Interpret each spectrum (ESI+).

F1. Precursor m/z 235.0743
- > 20 %: 114.0371 [C5H8NS+] 217.0641 [C8H13N2O3S+ (H2O lost)]
- ≤ 20 %: 55.0179 [C3H3O+] 70.0649 [C4H8N+] 74.0058 [C2H4NS+] 74.0600 [C3H8NO+] 86.0963 [C5H12N+] 88.0213 [C3H6NS+] 130.0495 [C5H8NO3+] 132.0479 [C5H10NOS+]
Annotation: Ion C8H15N2O4S+, likely [M+H]+ of C8H14N2O4S; structure open. Class: Carboxylic acids and derivatives. Confidence 0.85. RT = 1.2 min

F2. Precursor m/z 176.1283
- > 20 %: 56.0497 [C3H6N+] 58.0653 [C3H8N+] 74.0236 [C2H4NO2+] 74.0600 [C3H8NO+] 102.0548 [C4H8NO2+ (C4H10O lost)] 130.1225 [C7H16NO+ (CH2O2 lost)]
- ≤ 20 %: 55.9346 57.0700 [C4H9+] 84.0442 [C4H6NO+ (C4H12O2 lost)] 176.1276 [C8H18NO3+ (precursor)]
Annotation: [M+H]+ of C8H17NO3; best candidate, uncertain: 2-amino-4-butoxybutanoic acid, CCCCOCCC(N)C(=O)O. Confidence 0.53. RT = 3.3 min.
Chance of each structure for C8H17NO3 [M+H]+: 2-amino-4-butoxybutanoic acid, CCCCOCCC(N)C(=O)O: 0.53 | none of these: 0.47

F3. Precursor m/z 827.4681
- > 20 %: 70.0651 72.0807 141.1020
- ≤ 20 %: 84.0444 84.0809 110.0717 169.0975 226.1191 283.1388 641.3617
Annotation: By mass alone: 169.0975 C8H13N2O2+, 141.1020 C7H13N2O+, 84.0809 C5H10N+, 84.0444 C4H6NO+, 72.0807 C4H10N+, 70.0651 C4H8N+. RT = 3.9 min

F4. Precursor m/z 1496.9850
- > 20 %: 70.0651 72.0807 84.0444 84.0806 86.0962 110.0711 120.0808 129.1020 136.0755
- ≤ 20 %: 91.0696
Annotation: By mass alone: 136.0755 C8H10NO+, 129.1020 C6H13N2O+, 120.0808 C8H10N+, 110.0711 C5H8N3+, 86.0962 C5H12N+, 84.0806 C5H10N+, 84.0444 C4H6NO+, 72.0807 C4H10N+, 70.0651 C4H8N+. RT = 4.9 min

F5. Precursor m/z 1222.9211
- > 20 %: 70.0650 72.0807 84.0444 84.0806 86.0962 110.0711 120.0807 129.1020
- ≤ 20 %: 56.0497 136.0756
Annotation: By mass alone: 136.0756 C8H10NO+, 129.1020 C6H13N2O+, 120.0807 C8H10N+, 110.0711 C5H8N3+, 86.0962 C5H12N+, 84.0806 C5H10N+, 84.0444 C4H6NO+, 72.0807 C4H10N+, 70.0650 C4H8N+, 56.0497 C3H6N+. RT = 4.9 min

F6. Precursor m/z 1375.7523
- > 20 %: 70.0651 [C4H8N+] 72.0806 [C4H10N+] 84.0443 [C4H6NO+] 84.0807 [C5H10N+] 86.0963 [C5H12N+] 110.0712 [C5H8N3+] 120.0808 [C8H10N+] 129.1019 [C6H13N2O+]
- ≤ 20 %: 56.0496 [C3H6N+] 136.0757 [C8H10NO+]
Annotation: Ion C66H104N12NaO18+, likely [2M+Na]+ of C33H52N6O9; structure open. This ion alone may not settle the call. Confidence 0.83. RT = 4.9 min

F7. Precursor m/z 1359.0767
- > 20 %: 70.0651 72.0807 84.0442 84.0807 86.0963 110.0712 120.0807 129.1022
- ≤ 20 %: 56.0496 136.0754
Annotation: By mass alone: 136.0754 C8H10NO+, 129.1022 C6H13N2O+, 120.0807 C8H10N+, 110.0712 C5H8N3+, 86.0963 C5H12N+, 84.0807 C5H10N+, 84.0442 C4H6NO+, 72.0807 C4H10N+, 70.0651 C4H8N+, 56.0496 C3H6N+. RT = 5.0 min

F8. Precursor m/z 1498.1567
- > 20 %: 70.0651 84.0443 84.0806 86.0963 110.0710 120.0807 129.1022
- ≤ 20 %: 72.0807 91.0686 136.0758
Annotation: By mass alone: 136.0758 C8H10NO+, 129.1022 C6H13N2O+, 120.0807 C8H10N+, 110.0710 C5H8N3+, 86.0963 C5H12N+, 84.0806 C5H10N+, 84.0443 C4H6NO+, 72.0807 C4H10N+, 70.0651 C4H8N+. RT = 5.0 min

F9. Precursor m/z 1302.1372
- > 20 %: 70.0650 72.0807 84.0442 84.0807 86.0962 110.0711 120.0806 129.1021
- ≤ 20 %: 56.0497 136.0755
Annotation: By mass alone: 136.0755 C8H10NO+, 129.1021 C6H13N2O+, 120.0806 C8H10N+, 110.0711 C5H8N3+, 86.0962 C5H12N+, 84.0807 C5H10N+, 84.0442 C4H6NO+, 72.0807 C4H10N+, 70.0650 C4H8N+, 56.0497 C3H6N+. RT = 5.0 min

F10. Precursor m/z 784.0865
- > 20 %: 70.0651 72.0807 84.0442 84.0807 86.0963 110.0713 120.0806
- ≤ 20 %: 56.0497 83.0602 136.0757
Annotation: By mass alone: 136.0757 C8H10NO+, 120.0806 C8H10N+, 110.0713 C5H8N3+, 86.0963 C5H12N+, 84.0807 C5H10N+, 84.0442 C4H6NO+, 83.0602 C4H7N2+, 72.0807 C4H10N+, 70.0651 C4H8N+, 56.0497 C3H6N+. RT = 5.0 min

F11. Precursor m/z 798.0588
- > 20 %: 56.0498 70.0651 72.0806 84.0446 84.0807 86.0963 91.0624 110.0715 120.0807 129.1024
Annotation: By mass alone: 129.1024 C6H13N2O+, 120.0807 C8H10N+, 110.0715 C5H8N3+, 86.0963 C5H12N+, 84.0807 C5H10N+, 84.0446 C4H6NO+, 72.0806 C4H10N+, 70.0651 C4H8N+, 56.0498 C3H6N+. RT = 5.0 min

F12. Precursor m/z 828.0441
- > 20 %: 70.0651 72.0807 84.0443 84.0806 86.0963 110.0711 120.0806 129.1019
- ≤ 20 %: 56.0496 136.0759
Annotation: By mass alone: 136.0759 C8H10NO+, 129.1019 C6H13N2O+, 120.0806 C8H10N+, 110.0711 C5H8N3+, 86.0963 C5H12N+, 84.0806 C5H10N+, 84.0443 C4H6NO+, 72.0807 C4H10N+, 70.0651 C4H8N+, 56.0496 C3H6N+. RT = 5.0 min

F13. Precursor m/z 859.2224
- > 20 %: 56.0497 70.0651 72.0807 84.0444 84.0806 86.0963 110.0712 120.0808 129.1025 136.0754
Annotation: By mass alone: 136.0754 C8H10NO+, 129.1025 C6H13N2O+, 120.0808 C8H10N+, 110.0712 C5H8N3+, 86.0963 C5H12N+, 84.0806 C5H10N+, 84.0444 C4H6NO+, 72.0807 C4H10N+, 70.0651 C4H8N+, 56.0497 C3H6N+. RT = 5.1 min

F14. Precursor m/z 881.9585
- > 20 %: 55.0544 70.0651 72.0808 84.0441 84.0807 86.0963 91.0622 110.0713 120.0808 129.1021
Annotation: By mass alone: 129.1021 C6H13N2O+, 120.0808 C8H10N+, 110.0713 C5H8N3+, 86.0963 C5H12N+, 84.0807 C5H10N+, 84.0441 C4H6NO+, 72.0808 C4H10N+, 70.0651 C4H8N+, 55.0544 C4H7+. RT = 5.1 min

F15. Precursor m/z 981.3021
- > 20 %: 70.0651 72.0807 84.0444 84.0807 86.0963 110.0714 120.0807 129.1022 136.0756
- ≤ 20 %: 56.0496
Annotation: By mass alone: 136.0756 C8H10NO+, 129.1022 C6H13N2O+, 120.0807 C8H10N+, 110.0714 C5H8N3+, 86.0963 C5H12N+, 84.0807 C5H10N+, 84.0444 C4H6NO+, 72.0807 C4H10N+, 70.0651 C4H8N+, 56.0496 C3H6N+. RT = 5.1 min

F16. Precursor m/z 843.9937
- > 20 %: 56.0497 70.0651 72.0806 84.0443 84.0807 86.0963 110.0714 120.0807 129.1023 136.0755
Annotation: By mass alone: 136.0755 C8H10NO+, 129.1023 C6H13N2O+, 120.0807 C8H10N+, 110.0714 C5H8N3+, 86.0963 C5H12N+, 84.0807 C5H10N+, 84.0443 C4H6NO+, 72.0806 C4H10N+, 70.0651 C4H8N+, 56.0497 C3H6N+. RT = 5.1 min

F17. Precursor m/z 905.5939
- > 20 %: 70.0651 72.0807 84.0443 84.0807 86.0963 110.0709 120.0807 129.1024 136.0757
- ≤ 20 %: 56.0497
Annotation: By mass alone: 136.0757 C8H10NO+, 129.1024 C6H13N2O+, 120.0807 C8H10N+, 110.0709 C5H8N3+, 86.0963 C5H12N+, 84.0807 C5H10N+, 84.0443 C4H6NO+, 72.0807 C4H10N+, 70.0651 C4H8N+, 56.0497 C3H6N+. RT = 5.1 min

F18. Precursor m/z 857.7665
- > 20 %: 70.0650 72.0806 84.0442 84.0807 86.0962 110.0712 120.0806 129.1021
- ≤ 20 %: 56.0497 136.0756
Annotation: By mass alone: 136.0756 C8H10NO+, 129.1021 C6H13N2O+, 120.0806 C8H10N+, 110.0712 C5H8N3+, 86.0962 C5H12N+, 84.0807 C5H10N+, 84.0442 C4H6NO+, 72.0806 C4H10N+, 70.0650 C4H8N+, 56.0497 C3H6N+. RT = 5.2 min

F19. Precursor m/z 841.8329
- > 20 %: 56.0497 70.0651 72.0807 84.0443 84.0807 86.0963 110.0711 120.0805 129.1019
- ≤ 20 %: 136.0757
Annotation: By mass alone: 136.0757 C8H10NO+, 129.1019 C6H13N2O+, 120.0805 C8H10N+, 110.0711 C5H8N3+, 86.0963 C5H12N+, 84.0807 C5H10N+, 84.0443 C4H6NO+, 72.0807 C4H10N+, 70.0651 C4H8N+, 56.0497 C3H6N+. RT = 5.3 min

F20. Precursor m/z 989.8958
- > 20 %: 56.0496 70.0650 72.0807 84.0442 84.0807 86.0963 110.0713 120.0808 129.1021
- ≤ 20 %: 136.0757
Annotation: By mass alone: 136.0757 C8H10NO+, 129.1021 C6H13N2O+, 120.0808 C8H10N+, 110.0713 C5H8N3+, 86.0963 C5H12N+, 84.0807 C5H10N+, 84.0442 C4H6NO+, 72.0807 C4H10N+, 70.0650 C4H8N+, 56.0496 C3H6N+. RT = 5.3 min

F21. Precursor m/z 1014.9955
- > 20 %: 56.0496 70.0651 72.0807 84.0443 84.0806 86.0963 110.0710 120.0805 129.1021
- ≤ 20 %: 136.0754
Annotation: By mass alone: 136.0754 C8H10NO+, 129.1021 C6H13N2O+, 120.0805 C8H10N+, 110.0710 C5H8N3+, 86.0963 C5H12N+, 84.0806 C5H10N+, 84.0443 C4H6NO+, 72.0807 C4H10N+, 70.0651 C4H8N+, 56.0496 C3H6N+. RT = 5.4 min

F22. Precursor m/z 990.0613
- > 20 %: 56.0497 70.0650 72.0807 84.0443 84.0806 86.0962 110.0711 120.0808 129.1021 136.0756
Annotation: By mass alone: 136.0756 C8H10NO+, 129.1021 C6H13N2O+, 120.0808 C8H10N+, 110.0711 C5H8N3+, 86.0962 C5H12N+, 84.0806 C5H10N+, 84.0443 C4H6NO+, 72.0807 C4H10N+, 70.0650 C4H8N+, 56.0497 C3H6N+. RT = 5.4 min

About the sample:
Source: Mus musculus
Acquired on: Q Exactive
Extract: 70% methanol
Genotype: wild type
Material: cecum
Study: BAAT knockout mouse metabolome
